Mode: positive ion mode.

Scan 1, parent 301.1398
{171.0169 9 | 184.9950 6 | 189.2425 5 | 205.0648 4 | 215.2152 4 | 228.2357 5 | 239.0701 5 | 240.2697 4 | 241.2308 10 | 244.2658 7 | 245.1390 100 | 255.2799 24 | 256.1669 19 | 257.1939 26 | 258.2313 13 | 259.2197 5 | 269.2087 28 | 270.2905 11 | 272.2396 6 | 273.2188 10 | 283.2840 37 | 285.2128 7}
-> Best ion formula, uncertain: C16H22NaO4+. Another ion of the same compound would help confirm this. Some main peaks are unassigned, so the spectrum may be mixed. RT 716 s.

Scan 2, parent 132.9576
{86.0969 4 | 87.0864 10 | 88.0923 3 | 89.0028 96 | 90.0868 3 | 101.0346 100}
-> Likely inorganic or metal-containing ion. This scan alone may not settle the call. Estimated probability 0.74. RT 688 s.

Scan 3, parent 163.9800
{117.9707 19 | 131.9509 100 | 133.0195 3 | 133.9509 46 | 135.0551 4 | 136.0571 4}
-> Likely inorganic or metal-containing ion. This scan alone may not settle the call. Estimated probability 0.78. RT 976 s.

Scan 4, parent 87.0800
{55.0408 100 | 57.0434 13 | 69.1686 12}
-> Composition C5H11O+; not identified further. This scan alone may not settle the call. Some main peaks are unassigned, so the spectrum may be mixed. RT 722 s.

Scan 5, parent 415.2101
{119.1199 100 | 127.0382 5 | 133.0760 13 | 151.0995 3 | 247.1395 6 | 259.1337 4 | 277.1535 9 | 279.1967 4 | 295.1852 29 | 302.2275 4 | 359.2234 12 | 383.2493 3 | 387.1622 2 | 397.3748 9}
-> Best ion formula, uncertain: C24H31O6+. This scan alone may not settle the call. Some main peaks are unassigned, so the spectrum may be mixed. RT 692 s.

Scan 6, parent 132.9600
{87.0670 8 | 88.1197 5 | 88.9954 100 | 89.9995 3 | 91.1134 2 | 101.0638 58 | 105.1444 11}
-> Likely inorganic or metal-containing ion. This scan alone may not settle the call. Estimated probability 0.78. RT 856 s.

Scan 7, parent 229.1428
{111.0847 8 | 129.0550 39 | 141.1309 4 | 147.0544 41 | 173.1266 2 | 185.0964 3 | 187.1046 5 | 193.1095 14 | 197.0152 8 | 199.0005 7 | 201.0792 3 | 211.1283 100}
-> Best ion formula, uncertain: C12H21O4+. This scan alone may not settle the call. RT 862 s.

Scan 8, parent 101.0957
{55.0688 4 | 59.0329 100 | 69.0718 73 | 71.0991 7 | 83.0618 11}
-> Best ion formula, uncertain: C6H13O+. This scan alone may not settle the call. Some main peaks are unassigned, so the spectrum may be mixed. RT 816 s.

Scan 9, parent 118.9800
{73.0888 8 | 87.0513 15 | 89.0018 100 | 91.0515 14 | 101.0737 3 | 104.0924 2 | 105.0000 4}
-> Likely inorganic or metal-containing ion. This scan alone may not settle the call. Estimated probability 0.78. RT 697 s.

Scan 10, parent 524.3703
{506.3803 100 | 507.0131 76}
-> Best ion formula, uncertain: C26H55NO7P+. This scan alone may not settle the call. Some main peaks are unassigned, so the spectrum may be mixed. RT 765 s.

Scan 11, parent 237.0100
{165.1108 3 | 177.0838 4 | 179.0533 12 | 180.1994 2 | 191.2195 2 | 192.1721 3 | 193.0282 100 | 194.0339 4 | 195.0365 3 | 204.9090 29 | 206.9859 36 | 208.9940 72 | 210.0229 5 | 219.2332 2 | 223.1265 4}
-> Likely inorganic or metal-containing ion. This scan alone may not settle the call. Estimated probability 0.74. RT 754 s.

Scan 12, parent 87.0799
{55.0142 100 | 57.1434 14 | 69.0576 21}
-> Best ion formula, uncertain: C5H11O+. This scan alone may not settle the call. Some main peaks are unassigned, so the spectrum may be mixed. RT 811 s.

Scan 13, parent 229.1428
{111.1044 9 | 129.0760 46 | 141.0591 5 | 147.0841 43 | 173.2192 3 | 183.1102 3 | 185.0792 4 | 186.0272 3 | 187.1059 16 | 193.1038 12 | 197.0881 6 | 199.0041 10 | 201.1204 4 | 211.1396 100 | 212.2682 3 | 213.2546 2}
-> Composition C12H21O4+; not identified further. This scan alone may not settle the call. Some main peaks are unassigned, so the spectrum may be mixed. RT 817 s.

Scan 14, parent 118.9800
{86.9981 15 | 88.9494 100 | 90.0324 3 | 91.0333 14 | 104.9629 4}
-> Likely inorganic or metal-containing ion. This scan alone may not settle the call. Estimated probability 0.78. RT 819 s.

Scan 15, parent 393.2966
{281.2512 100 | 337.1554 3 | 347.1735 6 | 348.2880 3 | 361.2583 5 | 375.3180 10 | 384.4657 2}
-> Best ion formula, uncertain: C22H42NaO4+. Another ion of the same compound would help confirm this. Some main peaks are unassigned, so the spectrum may be mixed. RT 707 s.

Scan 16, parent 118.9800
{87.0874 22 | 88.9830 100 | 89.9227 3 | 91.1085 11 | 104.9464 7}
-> Likely inorganic or metal-containing ion. This scan alone may not settle the call. Estimated probability 0.78. RT 725 s.

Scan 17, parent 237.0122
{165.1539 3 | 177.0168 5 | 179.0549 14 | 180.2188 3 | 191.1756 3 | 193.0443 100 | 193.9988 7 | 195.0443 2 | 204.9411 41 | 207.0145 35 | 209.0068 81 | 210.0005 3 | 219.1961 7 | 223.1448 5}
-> Likely inorganic or metal-containing ion. This scan alone may not settle the call. Estimated probability 0.78. RT 783 s.

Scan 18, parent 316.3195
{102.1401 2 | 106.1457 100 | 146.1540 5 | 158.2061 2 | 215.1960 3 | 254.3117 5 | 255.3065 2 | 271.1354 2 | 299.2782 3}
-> Best ion formula, uncertain: C19H42NO2+. This scan alone may not settle the call. Some main peaks are unassigned, so the spectrum may be mixed. RT 672 s.

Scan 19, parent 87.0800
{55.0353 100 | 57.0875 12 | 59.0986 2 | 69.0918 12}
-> Best ion formula, uncertain: C5H11O+. Some main peaks are unassigned, so the spectrum may be mixed. RT 788 s.

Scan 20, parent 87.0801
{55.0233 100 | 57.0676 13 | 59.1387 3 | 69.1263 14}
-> Best ion formula, uncertain: C5H11O+. This scan alone may not settle the call. Some main peaks are unassigned, so the spectrum may be mixed. RT 711 s.

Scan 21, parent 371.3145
{111.1337 14 | 129.1168 53 | 147.1177 39 [C11H15+] | 223.1556 3 | 241.2254 35 | 259.2406 100 [C19H31+] | 311.0410 11 | 339.1807 9 | 343.1915 3 | 353.3383 3}
-> Best ion formula, uncertain: C22H43O4+. This scan alone may not settle the call. Estimated probability 0.75. RT 692 s.

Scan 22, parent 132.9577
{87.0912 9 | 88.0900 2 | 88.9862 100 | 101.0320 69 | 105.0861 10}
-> Likely inorganic or metal-containing ion. This scan alone may not settle the call. Estimated probability 0.66. RT 830 s.

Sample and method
Sample origin: Homo sapiens
Instrument: LTQ Orbitrap Velos (Thermo Scientific)
Material: maternal plasma
Title: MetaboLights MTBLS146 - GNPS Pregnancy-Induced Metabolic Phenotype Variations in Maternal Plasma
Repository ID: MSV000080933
